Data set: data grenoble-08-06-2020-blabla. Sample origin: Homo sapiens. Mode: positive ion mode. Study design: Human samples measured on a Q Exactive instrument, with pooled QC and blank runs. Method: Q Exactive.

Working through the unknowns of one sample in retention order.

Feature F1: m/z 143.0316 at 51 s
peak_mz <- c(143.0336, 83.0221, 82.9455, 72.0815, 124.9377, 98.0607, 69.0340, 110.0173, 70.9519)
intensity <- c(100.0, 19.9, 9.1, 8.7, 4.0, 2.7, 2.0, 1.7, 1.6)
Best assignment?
Not annotated.

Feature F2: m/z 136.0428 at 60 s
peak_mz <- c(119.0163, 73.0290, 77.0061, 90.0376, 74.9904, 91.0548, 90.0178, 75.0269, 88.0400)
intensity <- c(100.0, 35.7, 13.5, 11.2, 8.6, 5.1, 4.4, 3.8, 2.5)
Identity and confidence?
Precursor loses NH3 to 119.0163, CH2O2 to 90.0376. Likely Methylcysteine, CSCC(N)C(=O)O (C4H9NO2S, [M+H]+). Likely class: Carboxylic acids and derivatives.
Chance of each structure for C4H9NO2S [M+H]+: Methylcysteine, CSCC(N)C(=O)O, p=85%; none of these, p=15%

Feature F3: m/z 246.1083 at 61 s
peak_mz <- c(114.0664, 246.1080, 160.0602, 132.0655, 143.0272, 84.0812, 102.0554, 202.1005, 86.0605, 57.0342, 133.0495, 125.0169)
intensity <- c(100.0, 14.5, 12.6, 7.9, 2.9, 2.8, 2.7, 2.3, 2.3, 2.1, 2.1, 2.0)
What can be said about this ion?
Precursor loses C5H8O4 to 114.0664. C9H16N3O5+; most likely C9H15N3O5 as [M+H]+. No structure assigned.

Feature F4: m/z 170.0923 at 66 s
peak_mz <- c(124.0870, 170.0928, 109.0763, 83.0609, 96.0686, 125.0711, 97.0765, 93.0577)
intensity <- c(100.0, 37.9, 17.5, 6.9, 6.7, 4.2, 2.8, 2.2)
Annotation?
Precursor loses CH2O2 to 124.0870. Likely 1-Methyl-L-histidine, Cn1cnc(CC(N)C(=O)O)c1 (C7H11N3O2, [M+H]+). Likely class: Carboxylic acids and derivatives.
Chance of each structure for C7H11N3O2 [M+H]+: 1-Methyl-L-histidine, Cn1cnc(CC(N)C(=O)O)c1, p=78%; 3-methylhistidine, Cn1cncc1CC(N)C(=O)O, p=4%; none of these, p=18%

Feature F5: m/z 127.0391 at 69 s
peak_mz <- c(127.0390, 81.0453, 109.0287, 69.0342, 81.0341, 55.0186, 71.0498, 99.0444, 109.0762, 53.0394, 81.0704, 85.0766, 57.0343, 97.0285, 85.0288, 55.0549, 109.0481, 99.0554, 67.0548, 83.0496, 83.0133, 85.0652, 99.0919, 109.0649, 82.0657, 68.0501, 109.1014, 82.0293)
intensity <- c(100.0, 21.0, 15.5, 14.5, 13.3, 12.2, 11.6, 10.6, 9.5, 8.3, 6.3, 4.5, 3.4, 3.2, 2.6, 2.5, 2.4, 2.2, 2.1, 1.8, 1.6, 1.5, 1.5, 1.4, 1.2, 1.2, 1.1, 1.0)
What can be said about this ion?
Precursor loses H2O to 109.0287, CO to 99.0444, CH2O2 to 81.0341, C2H2O3 to 53.0394. The ion is C6H7O3+.

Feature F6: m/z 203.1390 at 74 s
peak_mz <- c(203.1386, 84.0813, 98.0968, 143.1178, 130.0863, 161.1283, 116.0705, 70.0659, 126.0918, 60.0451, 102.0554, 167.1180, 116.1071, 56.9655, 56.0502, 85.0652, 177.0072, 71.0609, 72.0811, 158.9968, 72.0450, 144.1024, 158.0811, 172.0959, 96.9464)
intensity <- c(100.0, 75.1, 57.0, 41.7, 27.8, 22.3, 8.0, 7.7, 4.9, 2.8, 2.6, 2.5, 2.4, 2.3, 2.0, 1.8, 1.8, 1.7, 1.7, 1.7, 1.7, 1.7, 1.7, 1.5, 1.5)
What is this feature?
Precursor loses C2H2O to 161.1283, C2H4O2 to 143.1178. Likely N2-acetyl,N6-methyllysine, CNCCCCC(NC(C)=O)C(=O)O (C9H18N2O3, [M+H]+). Likely class: Carboxylic acids and derivatives.
Chance of each structure for C9H18N2O3 [M+H]+: N2-acetyl,N6-methyllysine, CNCCCCC(NC(C)=O)C(=O)O, p=74%; none of these, p=26%

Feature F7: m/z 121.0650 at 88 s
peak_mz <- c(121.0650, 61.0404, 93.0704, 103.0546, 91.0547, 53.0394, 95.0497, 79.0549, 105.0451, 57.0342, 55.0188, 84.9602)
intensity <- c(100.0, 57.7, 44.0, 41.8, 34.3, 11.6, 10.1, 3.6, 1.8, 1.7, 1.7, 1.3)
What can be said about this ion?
Precursor loses H2O to 103.0546, CO to 93.0704, CH2O to 91.0547. The ion is C8H9O+.

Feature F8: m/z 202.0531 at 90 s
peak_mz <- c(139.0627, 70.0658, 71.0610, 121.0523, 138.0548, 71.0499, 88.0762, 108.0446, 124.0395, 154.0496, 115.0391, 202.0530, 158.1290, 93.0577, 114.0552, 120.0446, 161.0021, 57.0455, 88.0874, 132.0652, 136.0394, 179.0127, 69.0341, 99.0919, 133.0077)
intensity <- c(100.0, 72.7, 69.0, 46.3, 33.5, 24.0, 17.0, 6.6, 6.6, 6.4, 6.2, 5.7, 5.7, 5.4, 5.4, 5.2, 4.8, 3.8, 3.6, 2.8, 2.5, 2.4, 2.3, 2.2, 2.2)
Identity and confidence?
Ion formula probably C8H12NO3S+. This spectrum alone may not be enough to confirm it.

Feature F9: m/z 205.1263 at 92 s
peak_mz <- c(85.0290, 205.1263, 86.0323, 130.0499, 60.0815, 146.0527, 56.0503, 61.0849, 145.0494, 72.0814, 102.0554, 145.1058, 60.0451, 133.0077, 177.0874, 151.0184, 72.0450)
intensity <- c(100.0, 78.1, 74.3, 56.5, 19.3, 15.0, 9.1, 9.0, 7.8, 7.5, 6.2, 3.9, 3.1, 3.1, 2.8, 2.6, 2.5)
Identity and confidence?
Precursor loses C3H9N to 146.0527. The ion is C9H18NO4+. Likely class: Carboxylic acids and derivatives. The selected precursor is its M+1 isotope peak.

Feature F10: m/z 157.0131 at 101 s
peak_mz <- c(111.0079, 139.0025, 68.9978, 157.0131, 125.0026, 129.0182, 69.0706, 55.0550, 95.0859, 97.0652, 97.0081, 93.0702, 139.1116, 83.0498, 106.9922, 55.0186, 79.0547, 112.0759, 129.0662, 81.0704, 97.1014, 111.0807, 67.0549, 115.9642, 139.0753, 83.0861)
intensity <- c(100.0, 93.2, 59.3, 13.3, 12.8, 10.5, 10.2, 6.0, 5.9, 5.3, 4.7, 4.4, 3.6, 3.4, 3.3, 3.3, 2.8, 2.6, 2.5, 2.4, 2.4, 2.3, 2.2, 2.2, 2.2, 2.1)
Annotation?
Precursor loses H2O to 139.0025, CO to 129.0182, CH2O2 to 111.0079. C6H5O5+; most likely C6H4O5 as [M+H]+. No structure assigned.
Chance of each structure for C6H4O5 [M+H]+: 2-hydroxy-6-oxopyran-4-carboxylic acid, O=C(O)c1cc(O)oc(=O)c1, p=11%; 2,5-Furandicarboxylic acid, O=C(O)c1ccc(C(=O)O)o1, p=8%; 4-hydroxy-6-oxopyran-3-carboxylic acid, O=C(O)c1coc(=O)cc1O, p=6%; 4-hydroxy-6-oxopyran-2-carboxylic acid, O=C(O)c1cc(O)cc(=O)o1, p=5%; none of these, p=70%

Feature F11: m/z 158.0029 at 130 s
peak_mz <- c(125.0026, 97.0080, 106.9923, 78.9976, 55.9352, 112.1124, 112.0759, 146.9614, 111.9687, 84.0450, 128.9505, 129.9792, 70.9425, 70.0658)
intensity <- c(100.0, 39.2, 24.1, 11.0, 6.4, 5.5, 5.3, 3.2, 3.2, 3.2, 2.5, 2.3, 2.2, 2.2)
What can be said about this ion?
No annotation.

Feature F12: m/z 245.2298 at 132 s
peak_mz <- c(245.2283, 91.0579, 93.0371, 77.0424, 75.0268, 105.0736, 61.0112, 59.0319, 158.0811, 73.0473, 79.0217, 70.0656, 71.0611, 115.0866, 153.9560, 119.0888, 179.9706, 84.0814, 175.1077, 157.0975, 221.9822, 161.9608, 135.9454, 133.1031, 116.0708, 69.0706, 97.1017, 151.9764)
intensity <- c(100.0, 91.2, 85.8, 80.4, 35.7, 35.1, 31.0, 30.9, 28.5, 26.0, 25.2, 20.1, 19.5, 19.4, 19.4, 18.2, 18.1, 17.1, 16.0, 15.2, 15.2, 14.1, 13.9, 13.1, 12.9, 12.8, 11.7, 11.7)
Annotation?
No annotation.

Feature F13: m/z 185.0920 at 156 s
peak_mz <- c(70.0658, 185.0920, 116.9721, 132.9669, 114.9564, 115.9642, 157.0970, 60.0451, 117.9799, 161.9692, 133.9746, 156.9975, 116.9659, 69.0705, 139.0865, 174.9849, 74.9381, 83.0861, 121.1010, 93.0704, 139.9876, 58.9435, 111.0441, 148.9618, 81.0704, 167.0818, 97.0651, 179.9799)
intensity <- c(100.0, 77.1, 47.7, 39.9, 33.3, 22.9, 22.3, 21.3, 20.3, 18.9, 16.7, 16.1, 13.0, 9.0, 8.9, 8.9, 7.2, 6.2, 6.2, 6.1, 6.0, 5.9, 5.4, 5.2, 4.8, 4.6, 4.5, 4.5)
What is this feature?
Precursor loses CO to 157.0970. Ion formula probably C8H13N2O3+. Another ion of the same compound would help confirm this.

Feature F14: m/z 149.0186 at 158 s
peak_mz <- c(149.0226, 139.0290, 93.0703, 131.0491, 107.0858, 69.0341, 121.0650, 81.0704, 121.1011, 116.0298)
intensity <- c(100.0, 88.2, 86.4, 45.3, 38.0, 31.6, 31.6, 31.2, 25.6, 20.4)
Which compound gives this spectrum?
No confident match or formula.

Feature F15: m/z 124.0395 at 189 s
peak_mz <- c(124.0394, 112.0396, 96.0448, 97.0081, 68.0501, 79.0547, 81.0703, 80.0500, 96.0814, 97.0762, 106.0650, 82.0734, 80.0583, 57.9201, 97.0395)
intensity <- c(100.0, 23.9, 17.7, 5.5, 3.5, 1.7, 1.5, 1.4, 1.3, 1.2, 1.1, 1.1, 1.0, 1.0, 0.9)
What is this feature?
Precursor loses CO to 96.0448. Ion formula probably C6H6NO2+. A better scan would help confirm this.

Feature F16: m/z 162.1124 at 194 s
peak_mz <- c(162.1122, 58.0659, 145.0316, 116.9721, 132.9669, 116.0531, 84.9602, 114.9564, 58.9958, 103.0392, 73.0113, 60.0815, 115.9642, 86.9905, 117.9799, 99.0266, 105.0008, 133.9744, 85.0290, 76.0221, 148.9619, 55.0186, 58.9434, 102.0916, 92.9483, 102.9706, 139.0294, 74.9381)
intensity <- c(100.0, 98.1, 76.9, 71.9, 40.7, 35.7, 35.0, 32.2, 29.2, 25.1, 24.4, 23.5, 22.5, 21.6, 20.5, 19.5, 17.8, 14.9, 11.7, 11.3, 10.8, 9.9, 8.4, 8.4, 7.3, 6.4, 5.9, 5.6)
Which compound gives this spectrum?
Precursor loses C3H9N to 103.0392. The ion is C7H16NO3+. Much of the strong signal is not assigned to this ion.

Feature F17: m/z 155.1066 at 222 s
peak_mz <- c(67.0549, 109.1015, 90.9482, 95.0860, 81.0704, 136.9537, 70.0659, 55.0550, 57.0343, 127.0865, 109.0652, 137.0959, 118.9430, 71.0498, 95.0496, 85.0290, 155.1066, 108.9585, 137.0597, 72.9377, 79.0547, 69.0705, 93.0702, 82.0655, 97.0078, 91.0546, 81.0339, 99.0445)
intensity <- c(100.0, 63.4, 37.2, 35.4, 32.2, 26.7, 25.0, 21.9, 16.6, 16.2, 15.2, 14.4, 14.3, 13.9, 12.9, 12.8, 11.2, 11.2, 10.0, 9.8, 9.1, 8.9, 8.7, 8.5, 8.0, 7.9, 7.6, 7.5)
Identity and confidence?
Precursor loses H2O to 137.0959, CH2O2 to 109.1015, C2H6O to 109.0652, C2H4O2 to 95.0860. By mass alone: 109.1015 C8H13+, 95.0860 C7H11+, 67.0549 C5H7+.

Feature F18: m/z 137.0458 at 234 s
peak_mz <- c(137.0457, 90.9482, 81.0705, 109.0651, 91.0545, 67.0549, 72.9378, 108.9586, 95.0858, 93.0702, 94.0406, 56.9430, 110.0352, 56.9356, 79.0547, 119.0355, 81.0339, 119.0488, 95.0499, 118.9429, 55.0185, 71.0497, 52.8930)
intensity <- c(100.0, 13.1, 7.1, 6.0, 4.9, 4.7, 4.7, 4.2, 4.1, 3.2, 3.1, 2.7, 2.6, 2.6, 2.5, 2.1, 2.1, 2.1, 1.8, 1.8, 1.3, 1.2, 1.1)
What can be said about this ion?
Precursor loses H2O to 119.0355, HCN to 110.0352, HNCO to 94.0406. Ion formula probably C5H5N4O+. This spectrum alone may not be enough to confirm it.

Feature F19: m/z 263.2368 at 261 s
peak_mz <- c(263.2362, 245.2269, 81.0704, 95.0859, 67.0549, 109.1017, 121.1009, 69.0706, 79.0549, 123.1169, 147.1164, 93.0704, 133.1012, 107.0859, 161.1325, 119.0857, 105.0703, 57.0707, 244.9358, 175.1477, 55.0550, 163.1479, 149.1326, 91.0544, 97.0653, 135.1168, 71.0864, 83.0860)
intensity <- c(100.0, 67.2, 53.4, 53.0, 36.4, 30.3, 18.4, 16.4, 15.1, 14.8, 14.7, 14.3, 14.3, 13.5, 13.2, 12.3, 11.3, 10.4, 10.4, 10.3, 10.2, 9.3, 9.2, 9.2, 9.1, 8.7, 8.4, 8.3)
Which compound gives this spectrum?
Precursor loses H2O to 245.2269. By mass alone: 95.0859 C7H11+, 81.0704 C6H9+, 67.0549 C5H7+. Ranked ion formulas (unconfirmed): C18H31O+ (score 0.97, explains 76%).
